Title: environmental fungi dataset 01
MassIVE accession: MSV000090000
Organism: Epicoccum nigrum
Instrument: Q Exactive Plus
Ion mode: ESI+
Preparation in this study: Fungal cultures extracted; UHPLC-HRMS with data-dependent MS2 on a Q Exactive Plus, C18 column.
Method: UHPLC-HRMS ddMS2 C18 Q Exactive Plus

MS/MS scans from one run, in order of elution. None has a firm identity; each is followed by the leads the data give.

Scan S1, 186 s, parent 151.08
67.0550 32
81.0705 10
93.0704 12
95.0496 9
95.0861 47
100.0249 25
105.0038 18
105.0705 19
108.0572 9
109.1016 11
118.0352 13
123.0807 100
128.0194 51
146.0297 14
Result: No annotation.

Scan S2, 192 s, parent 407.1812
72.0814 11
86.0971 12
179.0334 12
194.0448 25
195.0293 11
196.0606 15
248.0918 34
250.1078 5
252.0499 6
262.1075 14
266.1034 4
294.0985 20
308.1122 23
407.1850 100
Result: Low-mass fragments fit 86.0971 C5H12N+. Commonly read as 86.0971 (leucine or isoleucine immonium), though other structures fit.

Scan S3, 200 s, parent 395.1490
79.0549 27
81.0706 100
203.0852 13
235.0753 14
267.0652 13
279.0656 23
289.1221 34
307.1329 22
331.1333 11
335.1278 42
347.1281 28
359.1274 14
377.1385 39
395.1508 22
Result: Unassigned.

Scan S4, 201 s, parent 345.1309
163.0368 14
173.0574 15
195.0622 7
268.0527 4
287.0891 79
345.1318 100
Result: No annotation.

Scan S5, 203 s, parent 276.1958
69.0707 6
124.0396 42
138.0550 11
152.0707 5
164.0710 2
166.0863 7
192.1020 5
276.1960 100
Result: Low-mass fragments fit 152.0707 C8H10NO2+, 138.0550 C7H8NO2+, 124.0396 C6H6NO2+.

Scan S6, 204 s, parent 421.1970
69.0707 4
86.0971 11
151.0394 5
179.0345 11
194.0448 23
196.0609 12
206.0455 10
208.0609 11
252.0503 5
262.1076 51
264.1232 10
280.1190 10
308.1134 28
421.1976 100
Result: No annotation.

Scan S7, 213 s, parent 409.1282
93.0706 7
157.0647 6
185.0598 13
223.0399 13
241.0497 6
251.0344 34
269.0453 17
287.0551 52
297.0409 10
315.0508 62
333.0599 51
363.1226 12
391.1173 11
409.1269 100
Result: Low-mass fragments fit 157.0647 C11H9O+.

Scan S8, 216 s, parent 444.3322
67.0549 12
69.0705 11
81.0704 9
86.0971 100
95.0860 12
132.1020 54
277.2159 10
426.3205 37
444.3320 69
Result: Low-mass fragments fit 132.1020 C6H14NO2+, 95.0860 C7H11+, 81.0704 C6H9+, 69.0705 C5H9+.
